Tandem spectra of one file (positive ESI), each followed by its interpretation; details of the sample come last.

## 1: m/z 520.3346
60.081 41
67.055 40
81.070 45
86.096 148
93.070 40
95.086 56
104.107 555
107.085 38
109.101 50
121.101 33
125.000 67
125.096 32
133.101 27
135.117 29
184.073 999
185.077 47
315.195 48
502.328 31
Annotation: By mass alone: 104.107 C5H14NO+, 95.086 C7H11+, 86.096 C5H12N+. Eluted at 303 s.

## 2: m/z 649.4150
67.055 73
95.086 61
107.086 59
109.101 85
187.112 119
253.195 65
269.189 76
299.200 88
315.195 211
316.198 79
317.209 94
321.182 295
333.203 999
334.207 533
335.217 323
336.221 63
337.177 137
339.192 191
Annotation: By mass alone: 109.101 C8H13+, 107.086 C8H11+, 95.086 C7H11+, 67.055 C5H7+. Eluted at 305 s.

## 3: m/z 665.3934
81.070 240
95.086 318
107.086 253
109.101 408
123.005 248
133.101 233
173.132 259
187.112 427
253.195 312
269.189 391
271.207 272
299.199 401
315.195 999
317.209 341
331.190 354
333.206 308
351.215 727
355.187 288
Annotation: By mass alone: 173.132 C13H17+, 133.101 C10H13+, 109.101 C8H13+, 107.086 C8H11+, 95.086 C7H11+, 81.070 C6H9+. Eluted at 305 s.

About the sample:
Organism: Mus musculus
Instrument: Q Exactive
Preparation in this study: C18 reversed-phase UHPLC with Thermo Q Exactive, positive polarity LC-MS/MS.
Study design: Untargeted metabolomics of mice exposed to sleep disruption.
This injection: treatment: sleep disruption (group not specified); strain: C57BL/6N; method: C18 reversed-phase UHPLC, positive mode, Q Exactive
Project: ONR MouseStudy
